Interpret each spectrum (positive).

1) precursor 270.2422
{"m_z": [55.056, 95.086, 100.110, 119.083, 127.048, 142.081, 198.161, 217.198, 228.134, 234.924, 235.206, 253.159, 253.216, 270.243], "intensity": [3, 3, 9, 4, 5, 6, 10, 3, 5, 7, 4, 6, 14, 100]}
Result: Ion formula probably C16H32NO2+. RT = 1.2 min

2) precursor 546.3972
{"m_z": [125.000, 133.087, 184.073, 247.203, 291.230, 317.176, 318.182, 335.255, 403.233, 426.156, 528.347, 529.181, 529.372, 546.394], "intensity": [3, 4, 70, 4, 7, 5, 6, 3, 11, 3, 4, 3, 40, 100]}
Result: Mass differences fit NH3 to 529.372. RT = 1.4 min

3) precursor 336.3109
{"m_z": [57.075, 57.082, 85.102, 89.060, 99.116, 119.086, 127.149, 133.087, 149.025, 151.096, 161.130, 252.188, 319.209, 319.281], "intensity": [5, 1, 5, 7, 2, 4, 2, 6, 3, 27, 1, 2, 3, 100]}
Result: Ion formula C18H42NO4+; adduct and structure open. RT = 1.5 min

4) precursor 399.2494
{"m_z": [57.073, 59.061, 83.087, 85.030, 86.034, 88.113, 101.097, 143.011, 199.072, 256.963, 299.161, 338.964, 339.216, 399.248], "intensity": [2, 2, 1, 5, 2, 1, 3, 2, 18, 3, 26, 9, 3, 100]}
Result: Ion formula C18H40O7P+; adduct and structure open. A better scan would help confirm this. RT = 1.2 min

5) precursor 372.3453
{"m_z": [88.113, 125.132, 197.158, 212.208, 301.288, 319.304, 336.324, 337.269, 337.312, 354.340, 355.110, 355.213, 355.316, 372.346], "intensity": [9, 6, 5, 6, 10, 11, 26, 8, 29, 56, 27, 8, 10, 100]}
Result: Ion formula C22H46NO3+; adduct and structure open. RT = 1.4 min

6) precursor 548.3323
{"m_z": [88.115, 184.074, 185.078, 186.077, 233.151, 405.232, 430.223, 487.212, 505.221, 530.359, 531.190, 531.379, 546.589, 548.332], "intensity": [2, 51, 3, 3, 11, 2, 14, 2, 6, 3, 2, 6, 3, 100], "ion": ["", "C5H15NO4P+", "", "", "", "", "", "", "", "", "", "", "", "C27H51NO8P+ (precursor)"]}
Result: Ion formula probably C27H51NO8P+. A better scan would help confirm this. (p = 0.81). RT = 1.4 min

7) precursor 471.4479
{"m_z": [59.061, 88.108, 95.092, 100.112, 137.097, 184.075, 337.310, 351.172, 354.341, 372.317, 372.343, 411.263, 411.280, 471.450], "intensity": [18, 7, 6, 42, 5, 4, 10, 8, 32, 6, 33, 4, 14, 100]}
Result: Low-mass fragments fit 137.097 C9H13O+, 100.112 C6H14N+, 59.061 C2H7N2+. RT = 1.4 min

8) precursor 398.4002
{"m_z": [59.064, 88.113, 100.113, 102.129, 297.160, 335.297, 353.305, 357.229, 363.290, 363.323, 381.240, 381.302, 381.336, 398.399], "intensity": [6, 100, 9, 4, 7, 9, 7, 10, 14, 15, 4, 16, 16, 57], "ion": ["", "C5H14N+", "C6H14N+", "", "", "", "", "", "", "", "", "", "", "C25H52NO2+ (precursor)"]}
Result: Ion formula probably C25H52NO2+. A better scan would help confirm this. (p = 0.69). RT = 1.8 min

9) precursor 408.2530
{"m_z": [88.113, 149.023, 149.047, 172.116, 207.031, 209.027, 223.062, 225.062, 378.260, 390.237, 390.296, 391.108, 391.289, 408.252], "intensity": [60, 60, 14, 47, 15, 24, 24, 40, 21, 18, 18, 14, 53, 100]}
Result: Low-mass fragments fit 88.113 C5H14N+. RT = 1.4 min

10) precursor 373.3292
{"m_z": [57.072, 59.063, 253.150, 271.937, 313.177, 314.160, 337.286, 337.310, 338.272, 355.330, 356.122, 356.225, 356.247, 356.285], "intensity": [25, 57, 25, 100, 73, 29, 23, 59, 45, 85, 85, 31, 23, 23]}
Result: Ion formula probably C22H45O4+. RT = 1.2 min

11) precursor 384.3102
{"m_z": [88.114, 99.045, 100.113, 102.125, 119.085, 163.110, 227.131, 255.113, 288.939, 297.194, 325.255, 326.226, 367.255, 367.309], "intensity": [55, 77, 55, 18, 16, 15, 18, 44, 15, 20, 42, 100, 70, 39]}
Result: Low-mass fragments fit 119.085 C9H11+, 100.113 C6H14N+, 99.045 C5H7O2+. RT = 1.2 min

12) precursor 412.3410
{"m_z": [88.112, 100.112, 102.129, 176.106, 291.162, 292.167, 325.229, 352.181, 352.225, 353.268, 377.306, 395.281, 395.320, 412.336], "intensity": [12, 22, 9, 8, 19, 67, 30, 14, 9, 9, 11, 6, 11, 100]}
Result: Mass differences fit H2O + NH3 to 377.306, C3H9N to 353.268. Low-mass fragments fit 100.112 C6H14N+, 88.112 C5H14N+. RT = 1.2 min

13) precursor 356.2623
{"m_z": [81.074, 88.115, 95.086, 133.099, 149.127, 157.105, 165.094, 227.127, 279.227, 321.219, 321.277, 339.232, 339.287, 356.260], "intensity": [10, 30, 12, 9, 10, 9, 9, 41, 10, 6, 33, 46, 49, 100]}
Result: Low-mass fragments fit 95.086 C7H11+. RT = 1.1 min

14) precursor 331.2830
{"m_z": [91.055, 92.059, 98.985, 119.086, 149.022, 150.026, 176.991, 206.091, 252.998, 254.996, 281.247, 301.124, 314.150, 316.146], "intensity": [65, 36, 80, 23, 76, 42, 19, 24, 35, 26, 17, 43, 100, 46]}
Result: Low-mass fragments fit 119.086 C9H11+, 91.055 C7H7+. Commonly read as 91.055 (benzyl or tropylium), though other structures fit. RT = 1.5 min

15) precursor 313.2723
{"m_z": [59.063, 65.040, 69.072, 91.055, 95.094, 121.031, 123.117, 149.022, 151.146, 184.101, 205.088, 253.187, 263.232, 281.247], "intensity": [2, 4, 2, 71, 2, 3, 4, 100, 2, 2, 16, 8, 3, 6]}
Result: Ion formula probably C19H37O3+. May be an in-source fragment. RT = 1.5 min

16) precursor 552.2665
{"m_z": [120.967, 164.008, 389.251, 389.271, 411.250, 448.140, 455.192, 463.216, 492.191, 506.257, 509.226, 516.239, 534.375, 552.267], "intensity": [2, 6, 1, 2, 17, 2, 2, 7, 1, 2, 18, 2, 1, 100], "ion": ["", "C2H8NNaO4P+", "", "", "C24H36NaO4+ loss of C2H8NO4P", "", "", "", "", "", "C24H39NaO8P+ loss of C2H5N", "", "", "C26H44NNaO8P+ (precursor)"]}
Result: Ion formula probably C26H44NNaO8P+. RT = 1.4 min

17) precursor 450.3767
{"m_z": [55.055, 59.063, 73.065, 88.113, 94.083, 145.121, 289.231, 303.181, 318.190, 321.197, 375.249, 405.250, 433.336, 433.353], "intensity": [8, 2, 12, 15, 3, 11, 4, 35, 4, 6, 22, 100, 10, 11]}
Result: Ion formula probably C24H52NO6+. This ion alone may not settle the call. RT = 1.3 min

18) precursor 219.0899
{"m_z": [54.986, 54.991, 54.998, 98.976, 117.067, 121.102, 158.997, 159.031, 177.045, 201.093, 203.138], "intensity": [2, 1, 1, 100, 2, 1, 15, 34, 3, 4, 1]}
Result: Likely metal adduct ion. (p = 0.71). RT = 2.0 min

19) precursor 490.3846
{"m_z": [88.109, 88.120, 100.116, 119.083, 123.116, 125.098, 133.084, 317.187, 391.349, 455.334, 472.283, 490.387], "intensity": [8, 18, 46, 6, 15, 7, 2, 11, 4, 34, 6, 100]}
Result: Ion formula probably C30H52NO4+. A better scan would help confirm this. RT = 1.3 min

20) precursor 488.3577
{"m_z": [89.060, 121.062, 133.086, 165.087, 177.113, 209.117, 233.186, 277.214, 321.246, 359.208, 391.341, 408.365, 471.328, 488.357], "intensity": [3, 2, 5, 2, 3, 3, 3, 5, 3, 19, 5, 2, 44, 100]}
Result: Ion formula C26H50NO7+; adduct and structure open. A better scan would help confirm this. RT = 1.2 min

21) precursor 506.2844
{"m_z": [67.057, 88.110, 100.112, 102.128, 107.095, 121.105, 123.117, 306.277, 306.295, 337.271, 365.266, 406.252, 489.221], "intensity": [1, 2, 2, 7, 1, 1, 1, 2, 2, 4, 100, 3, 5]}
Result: Mass differences fit C2H8NO4P to 365.266. Low-mass fragments fit 102.128 C6H16N+. RT = 1.4 min

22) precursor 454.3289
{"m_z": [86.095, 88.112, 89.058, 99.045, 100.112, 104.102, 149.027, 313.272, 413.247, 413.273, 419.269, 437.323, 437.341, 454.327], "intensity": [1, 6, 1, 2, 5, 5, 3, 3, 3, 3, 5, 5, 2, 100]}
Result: Low-mass fragments fit 100.112 C6H14N+, 88.112 C5H14N+. RT = 1.3 min

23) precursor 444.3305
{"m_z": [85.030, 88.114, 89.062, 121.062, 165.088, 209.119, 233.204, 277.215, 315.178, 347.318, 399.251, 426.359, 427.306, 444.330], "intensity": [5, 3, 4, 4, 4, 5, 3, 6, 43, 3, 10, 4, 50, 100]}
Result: Ion formula C24H46NO6+; adduct and structure open. A better scan would help confirm this. RT = 1.2 min

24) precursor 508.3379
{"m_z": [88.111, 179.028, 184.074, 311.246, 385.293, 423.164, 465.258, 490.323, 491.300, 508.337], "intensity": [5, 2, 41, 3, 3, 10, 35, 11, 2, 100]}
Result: Likely the lipid LPC 17:1 (C25H50NO7P, [M+H]+). RT = 1.3 min

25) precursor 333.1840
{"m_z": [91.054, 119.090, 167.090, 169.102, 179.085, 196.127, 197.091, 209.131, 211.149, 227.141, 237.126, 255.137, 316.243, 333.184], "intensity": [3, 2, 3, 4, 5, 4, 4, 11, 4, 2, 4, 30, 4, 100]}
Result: Low-mass fragments fit 169.102 C13H13+, 91.054 C7H7+. RT = 1.3 min

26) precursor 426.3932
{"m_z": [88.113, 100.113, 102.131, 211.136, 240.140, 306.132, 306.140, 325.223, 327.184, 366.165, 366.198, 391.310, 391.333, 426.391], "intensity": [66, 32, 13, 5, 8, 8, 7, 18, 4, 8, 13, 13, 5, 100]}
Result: Ion formula probably C26H52NO3+. A better scan would help confirm this. RT = 1.2 min

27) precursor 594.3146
{"m_z": [146.982, 203.176, 269.082, 411.249, 453.314, 489.227, 489.246, 495.221, 526.336, 534.264, 535.243, 548.301, 592.423, 594.313], "intensity": [5, 1, 1, 13, 2, 3, 5, 1, 1, 3, 26, 3, 1, 100], "ion": ["C2H5NaO4P+", "", "", "", "C26H46O4P+ loss of C3H4NNaO4", "", "", "", "", "", "C26H41NaO8P+ loss of C3H9N", "", "", "C29H50NNaO8P+ (precursor)"]}
Result: Ion formula probably C29H50NNaO8P+. RT = 1.3 min

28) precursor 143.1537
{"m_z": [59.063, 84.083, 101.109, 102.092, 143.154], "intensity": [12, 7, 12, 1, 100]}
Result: Ion formula probably C8H19N2+. This ion alone may not settle the call. RT = 2.0 min

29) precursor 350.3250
{"m_z": [57.073, 71.088, 85.104, 89.061, 113.132, 133.084, 149.025, 151.096, 309.231, 309.274, 315.267, 333.174, 333.299, 350.325], "intensity": [4, 4, 4, 8, 1, 5, 1, 29, 1, 2, 2, 1, 100, 42], "ion": ["", "", "", "", "", "", "", "C6H15O4+ loss of C13H29N", "", "", "", "", "C19H41O4+ loss of NH3", "C19H44NO4+ (precursor)"]}
Result: Ion formula probably C19H44NO4+. A better scan would help confirm this. (p = 0.61). RT = 1.9 min.
Possible structures for C19H40O4 [M+NH4]+ (probability): 9% 2-[2-(2-tridecoxyethoxy)ethoxy]ethanol, CCCCCCCCCCCCCOCCOCCOCCO; 3% 2-[2-[2-(11-methyldodecoxy)ethoxy]ethoxy]ethanol, CC(C)CCCCCCCCCCOCCOCCOCCO; 88% none of these

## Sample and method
Sample origin: Mus musculus
This injection: genotype: db/db; enos background: +/+; material: kidney; health: diabetic
Title: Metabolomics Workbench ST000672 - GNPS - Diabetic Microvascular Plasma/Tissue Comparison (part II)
